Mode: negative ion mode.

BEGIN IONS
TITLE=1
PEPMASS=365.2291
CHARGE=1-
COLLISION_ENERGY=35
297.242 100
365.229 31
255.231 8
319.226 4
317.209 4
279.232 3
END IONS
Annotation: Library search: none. Formula: undetermined. Retention time: 125 s.

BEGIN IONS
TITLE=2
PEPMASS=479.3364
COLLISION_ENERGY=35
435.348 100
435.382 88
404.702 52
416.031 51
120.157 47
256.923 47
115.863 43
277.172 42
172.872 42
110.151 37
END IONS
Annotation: Composition C28H47O6-; not identified further. Another ion of the same compound would help confirm this. Some main peaks are unassigned, so the spectrum may be mixed. The spectrum may be mixed. Retention time: 133 s.

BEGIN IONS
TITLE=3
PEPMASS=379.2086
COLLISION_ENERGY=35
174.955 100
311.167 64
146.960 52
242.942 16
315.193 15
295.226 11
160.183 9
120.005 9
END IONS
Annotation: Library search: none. Formula: undetermined. The spectrum may be mixed. Retention time: 118 s.

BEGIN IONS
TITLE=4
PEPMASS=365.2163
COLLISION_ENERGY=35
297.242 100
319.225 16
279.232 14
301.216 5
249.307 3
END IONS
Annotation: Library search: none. Candidate ion formulas, none certain: C21H33O3S- 0.12. Retention time: 120 s.

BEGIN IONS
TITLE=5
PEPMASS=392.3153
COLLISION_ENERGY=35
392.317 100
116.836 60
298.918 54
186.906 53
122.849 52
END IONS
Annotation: Composition C24H42NO3-; not identified further. A better scan would help confirm this. Some main peaks are unassigned, so the spectrum may be mixed. Retention time: 133 s.

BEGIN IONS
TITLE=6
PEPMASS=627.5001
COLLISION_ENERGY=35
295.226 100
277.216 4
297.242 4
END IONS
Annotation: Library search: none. Candidate ion formulas, none certain: C40H67O5- 0.46. Retention time: 129 s.

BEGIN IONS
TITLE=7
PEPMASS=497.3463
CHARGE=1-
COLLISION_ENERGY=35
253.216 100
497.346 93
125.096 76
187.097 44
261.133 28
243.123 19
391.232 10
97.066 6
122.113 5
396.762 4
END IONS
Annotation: Tentative composition C28H49O7-. Retention time: 136 s.
Peak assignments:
  97.066: C6H9O-
  125.096: C8H13O-
  187.097: C9H15O4-
  243.123: C12H19O5-
  253.216: C16H29O2-
  261.133: C12H21O6-
  497.346: C28H49O7- (precursor)

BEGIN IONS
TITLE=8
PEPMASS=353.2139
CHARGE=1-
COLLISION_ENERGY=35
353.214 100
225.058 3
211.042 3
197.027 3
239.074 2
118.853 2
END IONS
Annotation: Tentative composition C20H33O3S-. Estimated probability 0.70. Retention time: 119 s.
Possible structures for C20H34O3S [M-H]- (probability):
  4-dodecan-4-yl-2,5-dimethylbenzenesulfonic acid, CCCCCCCCC(CCC)c1cc(C)c(S(=O)(=O)O)cc1C: 0.09
  5-dodecan-5-yl-2,4-dimethylbenzenesulfonic acid, CCCCCCCC(CCCC)c1cc(S(=O)(=O)O)c(C)cc1C: 0.06
  4-tetradecylbenzenesulfonic acid, CCCCCCCCCCCCCCc1ccc(S(=O)(=O)O)cc1: 0.05
  other: 0.80
Peak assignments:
  197.027: C9H9O3S-
  211.042: C10H11O3S-
  225.058: C11H13O3S-
  239.074: C12H15O3S-
  353.214: C20H33O3S- (precursor)

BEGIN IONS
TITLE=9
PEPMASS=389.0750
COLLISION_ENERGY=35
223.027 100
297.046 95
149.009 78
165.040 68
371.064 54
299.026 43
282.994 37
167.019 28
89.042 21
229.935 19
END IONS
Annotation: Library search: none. Formula: undetermined. Precursor loses H2O to 371.064. The spectrum may be mixed. Retention time: 120 s.

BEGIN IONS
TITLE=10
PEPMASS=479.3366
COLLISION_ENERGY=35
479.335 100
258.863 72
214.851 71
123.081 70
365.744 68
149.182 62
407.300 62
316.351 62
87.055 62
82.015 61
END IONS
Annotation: Composition C28H47O6-; not identified further. A better scan would help confirm this. Some main peaks are unassigned, so the spectrum may be mixed. Retention time: 130 s.

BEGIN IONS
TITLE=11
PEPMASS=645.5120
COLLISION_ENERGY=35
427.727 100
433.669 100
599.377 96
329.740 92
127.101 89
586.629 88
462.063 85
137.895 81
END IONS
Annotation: Reads as inorganic or metal-containing ion. Estimated probability 0.65. Retention time: 129 s.

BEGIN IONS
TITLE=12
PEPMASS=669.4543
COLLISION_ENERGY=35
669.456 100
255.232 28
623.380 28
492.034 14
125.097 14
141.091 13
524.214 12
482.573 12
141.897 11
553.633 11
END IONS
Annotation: Composition C37H65O10-; not identified further. A better scan would help confirm this. Retention time: 136 s.

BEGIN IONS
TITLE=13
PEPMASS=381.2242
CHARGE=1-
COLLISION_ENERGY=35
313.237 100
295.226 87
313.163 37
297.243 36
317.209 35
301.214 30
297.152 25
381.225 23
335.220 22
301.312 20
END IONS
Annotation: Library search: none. Candidate ion formulas, none certain: C21H33O6- 0.33. Precursor loses CH2O2 to 335.220, CH2O2 + H2O to 317.209, C5H8 to 313.163. Retention time: 115 s.

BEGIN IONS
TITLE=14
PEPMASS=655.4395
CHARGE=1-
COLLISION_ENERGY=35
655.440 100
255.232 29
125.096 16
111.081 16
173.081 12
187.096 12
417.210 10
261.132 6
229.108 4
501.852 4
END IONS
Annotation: Tentative composition C36H63O10-. Retention time: 139 s.
Peak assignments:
  111.081: C7H11O-
  125.096: C8H13O-
  173.081: C8H13O4-
  187.096: C9H15O4-
  229.108: C11H17O5-
  255.232: C16H31O2-
  261.132: C12H21O6-
  417.210: C20H33O9-
  655.440: C36H63O10- (precursor)

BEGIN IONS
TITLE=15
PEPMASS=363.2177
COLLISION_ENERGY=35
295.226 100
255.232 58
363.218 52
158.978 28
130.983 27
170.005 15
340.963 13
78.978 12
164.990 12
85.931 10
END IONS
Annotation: Tentative composition C18H35O5S-. A better scan would help confirm this. Estimated probability 0.70. Retention time: 131 s.
Possible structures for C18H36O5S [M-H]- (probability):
  2-hexadecanoyloxyethanesulfonic acid, CCCCCCCCCCCCCCCC(=O)OCCS(=O)(=O)O: 0.22
  1-hydroxyethylsulfonyl hexadecanoate, CCCCCCCCCCCCCCCC(=O)OS(=O)(=O)C(C)O: 0.04
  other: 0.74
Peak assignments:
  255.232: C16H31O2-
  295.226: C18H31O3- (loss of H4O2S)
  363.218: C18H35O5S- (precursor)

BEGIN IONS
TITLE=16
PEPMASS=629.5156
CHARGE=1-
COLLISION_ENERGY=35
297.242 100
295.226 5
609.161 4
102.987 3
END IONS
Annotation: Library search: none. Candidate ion formulas, none certain: C40H69O5- 0.60. Top candidate: [M-H]- of C40H70O5. Assuming C40H69O5-: fragment formulas: 297.242 C18H33O3-, 295.226 C18H31O3-. Retention time: 131 s.

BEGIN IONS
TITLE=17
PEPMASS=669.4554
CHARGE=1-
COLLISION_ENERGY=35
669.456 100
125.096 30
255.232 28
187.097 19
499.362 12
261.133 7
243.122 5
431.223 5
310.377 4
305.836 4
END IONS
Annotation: Tentative composition C37H65O10-. Retention time: 139 s.
Peak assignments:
  125.096: C8H13O-
  187.097: C9H15O4-
  243.122: C12H19O5-
  255.232: C16H31O2-
  261.133: C12H21O6-
  431.223: C21H35O9-
  499.362: C28H51O7-
  669.456: C37H65O10- (precursor)

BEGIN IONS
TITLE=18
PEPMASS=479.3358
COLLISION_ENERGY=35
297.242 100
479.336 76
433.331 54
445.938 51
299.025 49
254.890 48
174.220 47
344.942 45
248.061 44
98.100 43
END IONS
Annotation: Composition C28H47O6-; not identified further. A better scan would help confirm this. Retention time: 126 s.

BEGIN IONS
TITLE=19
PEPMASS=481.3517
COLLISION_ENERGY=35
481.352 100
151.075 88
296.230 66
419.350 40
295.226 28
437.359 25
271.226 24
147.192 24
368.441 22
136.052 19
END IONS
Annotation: Composition C28H49O6-; not identified further. A better scan would help confirm this. Estimated probability 0.93. Retention time: 126 s.
Peak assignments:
  151.075: C9H11O2-
  271.226: C16H31O3-
  295.226: C18H31O3-
  419.350: C27H47O3- (loss of CH2O3)
  437.359: C27H49O4- (loss of CO2)
  481.352: C28H49O6- (precursor)

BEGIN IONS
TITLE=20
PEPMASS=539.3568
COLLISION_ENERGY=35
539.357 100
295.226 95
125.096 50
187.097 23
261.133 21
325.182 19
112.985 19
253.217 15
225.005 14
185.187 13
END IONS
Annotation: C30H51O8-; most likely C30H52O8 as [M-H]-. No structure assigned. Estimated probability 0.79. Retention time: 117 s.
Peak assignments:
  125.096: C8H13O-
  187.097: C9H15O4-
  225.005: C9H5O7-
  253.217: C16H29O2-
  261.133: C12H21O6-
  295.226: C18H31O3-
  539.357: C30H51O8- (precursor)

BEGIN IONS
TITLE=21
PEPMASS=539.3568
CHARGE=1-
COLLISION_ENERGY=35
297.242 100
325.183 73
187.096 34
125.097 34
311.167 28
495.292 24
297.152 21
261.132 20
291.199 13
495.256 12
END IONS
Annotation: Tentative composition C30H51O8-. Estimated probability 0.63. Retention time: 113 s.
Peak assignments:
  125.097: C8H13O-
  187.096: C9H15O4-
  261.132: C12H21O6-
  297.152: C12H25O8-
  297.242: C18H33O3-
  311.167: C13H27O8-
  325.183: C14H29O8-
  495.292: C27H43O8- (loss of C3H8)

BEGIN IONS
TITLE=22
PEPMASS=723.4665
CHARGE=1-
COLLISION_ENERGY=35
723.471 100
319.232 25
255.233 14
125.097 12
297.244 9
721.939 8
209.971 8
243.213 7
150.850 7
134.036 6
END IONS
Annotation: C38H66F3O9-; most likely C36H66O7 as [M+CF3COO]-. No structure assigned. Another ion of the same compound would help confirm this. Estimated probability 0.81. Retention time: 124 s.
Peak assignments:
  125.097: C8H13O-
  255.233: C16H31O2-
  297.244: C18H33O3-
  723.471: C38H66F3O9- (precursor)

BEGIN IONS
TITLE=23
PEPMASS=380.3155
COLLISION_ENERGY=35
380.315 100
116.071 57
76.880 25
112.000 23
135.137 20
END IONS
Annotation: Tentative composition C23H42NO3-. The spectrum may be mixed. Retention time: 136 s.

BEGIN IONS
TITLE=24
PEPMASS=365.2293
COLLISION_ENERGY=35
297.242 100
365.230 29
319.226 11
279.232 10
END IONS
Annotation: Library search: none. Candidate ion formulas, none certain: C21H33O5- 0.50. Assuming C21H33O5-: fragments: 319.226 C20H31O3-, 279.232 C18H31O2-. The spectrum may be mixed. Retention time: 122 s.

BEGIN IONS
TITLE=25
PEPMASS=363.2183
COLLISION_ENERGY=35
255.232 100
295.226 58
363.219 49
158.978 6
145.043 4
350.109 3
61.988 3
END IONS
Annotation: Tentative composition C18H35O5S-. A better scan would help confirm this. Estimated probability 0.70. Retention time: 128 s.
Possible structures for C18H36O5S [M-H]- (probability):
  2-hexadecanoyloxyethanesulfonic acid, CCCCCCCCCCCCCCCC(=O)OCCS(=O)(=O)O: 0.22
  1-hydroxyethylsulfonyl hexadecanoate, CCCCCCCCCCCCCCCC(=O)OS(=O)(=O)C(C)O: 0.04
  other: 0.74
Peak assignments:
  255.232: C16H31O2-
  295.226: C18H31O3- (loss of H4O2S)
  363.219: C18H35O5S- (precursor)

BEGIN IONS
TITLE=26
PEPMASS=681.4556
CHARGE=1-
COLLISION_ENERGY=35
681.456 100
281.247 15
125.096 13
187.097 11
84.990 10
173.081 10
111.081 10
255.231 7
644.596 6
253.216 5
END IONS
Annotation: Tentative composition C38H65O10-. Retention time: 138 s.
Peak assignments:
  111.081: C7H11O-
  125.096: C8H13O-
  173.081: C8H13O4-
  187.097: C9H15O4-
  253.216: C16H29O2-
  255.231: C16H31O2-
  281.247: C18H33O2-
  681.456: C38H65O10- (precursor)

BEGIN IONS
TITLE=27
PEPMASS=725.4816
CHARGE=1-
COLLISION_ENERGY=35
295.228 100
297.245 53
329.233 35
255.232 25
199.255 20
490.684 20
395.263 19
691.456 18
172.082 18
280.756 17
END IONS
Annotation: Tentative composition C38H68F3O9-. Another ion of the same compound would help confirm this. Estimated probability 0.72. Retention time: 133 s.
Peak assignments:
  255.232: C16H31O2-
  297.245: C18H33O3-
  329.233: C18H33O5-
  691.456: C37H65F2O9- (loss of CH3F)

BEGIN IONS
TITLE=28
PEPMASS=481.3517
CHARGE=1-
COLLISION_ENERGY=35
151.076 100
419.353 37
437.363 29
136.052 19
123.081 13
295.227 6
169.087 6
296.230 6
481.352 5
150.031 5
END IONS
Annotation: C28H49O6-; most likely C28H50O6 as [M-H]-. No structure assigned. Estimated probability 0.73. Retention time: 129 s.
Peak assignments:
  123.081: C8H11O-
  151.076: C9H11O2-
  169.087: C9H13O3-
  295.227: C18H31O3-
  419.353: C27H47O3- (loss of CH2O3)
  437.363: C27H49O4- (loss of CO2)
  481.352: C28H49O6- (precursor)

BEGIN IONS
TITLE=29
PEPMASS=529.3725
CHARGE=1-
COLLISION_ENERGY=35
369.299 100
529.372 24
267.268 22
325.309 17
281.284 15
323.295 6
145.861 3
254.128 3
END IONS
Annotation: C29H53O8-; most likely C29H54O8 as [M-H]-. No structure assigned. A better scan would help confirm this. Estimated probability 0.92. Retention time: 125 s.
Peak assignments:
  267.268: C18H35O-
  281.284: C19H37O-
  323.295: C21H39O2-
  325.309: C21H41O2-
  369.299: C22H41O4-
  529.372: C29H53O8- (precursor)

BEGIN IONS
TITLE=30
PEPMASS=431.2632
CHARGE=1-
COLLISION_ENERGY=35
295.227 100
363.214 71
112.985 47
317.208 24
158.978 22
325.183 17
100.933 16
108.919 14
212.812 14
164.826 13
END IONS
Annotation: Tentative composition C22H39O8-. Another ion of the same compound would help confirm this. Estimated probability 0.60. The spectrum may be mixed. Retention time: 115 s.
Peak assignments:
  295.227: C18H31O3-
  317.208: C20H29O3-
  325.183: C14H29O8-
  363.214: C21H31O5- (loss of CH8O3)

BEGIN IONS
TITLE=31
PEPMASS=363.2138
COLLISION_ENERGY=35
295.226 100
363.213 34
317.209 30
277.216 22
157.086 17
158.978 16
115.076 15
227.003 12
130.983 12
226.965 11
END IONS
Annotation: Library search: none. Candidate ion formulas, none certain: C21H31O5- 0.26. Precursor loses CH2O2 to 317.209. Retention time: 119 s.

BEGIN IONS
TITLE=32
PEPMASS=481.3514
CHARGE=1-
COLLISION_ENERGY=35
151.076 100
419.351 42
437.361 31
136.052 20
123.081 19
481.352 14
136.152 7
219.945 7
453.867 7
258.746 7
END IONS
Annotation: C28H49O6-; most likely C28H50O6 as [M-H]-. No structure assigned. Estimated probability 0.73. Retention time: 135 s.
Peak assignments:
  123.081: C8H11O-
  151.076: C9H11O2-
  419.351: C27H47O3- (loss of CH2O3)
  437.361: C27H49O4- (loss of CO2)
  481.352: C28H49O6- (precursor)

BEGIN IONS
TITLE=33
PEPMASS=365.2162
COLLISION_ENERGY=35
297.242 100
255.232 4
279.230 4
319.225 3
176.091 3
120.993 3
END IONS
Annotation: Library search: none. Candidate ion formulas, none certain: C21H33O3S- 0.22. The spectrum may be mixed. Retention time: 126 s.

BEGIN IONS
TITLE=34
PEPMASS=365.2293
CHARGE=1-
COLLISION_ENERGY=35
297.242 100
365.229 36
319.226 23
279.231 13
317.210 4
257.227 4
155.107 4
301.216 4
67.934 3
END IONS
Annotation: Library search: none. Candidate ion formulas, none certain: C21H33O5- 0.55. Assuming C21H33O5-: fragment formulas: 319.226 C20H31O3-, 279.231 C18H31O2-. The spectrum may be mixed. Retention time: 119 s.

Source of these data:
Source: Homo sapiens
Instrument: Obitrap ID-X Tribrid
Clinical group: deceased body donor
Material: tibial bone
Decomposition stage: Skeletonised
Method: HILIC, negative ESI, metabolomics
Time: 872 days post-mortem
Dataset: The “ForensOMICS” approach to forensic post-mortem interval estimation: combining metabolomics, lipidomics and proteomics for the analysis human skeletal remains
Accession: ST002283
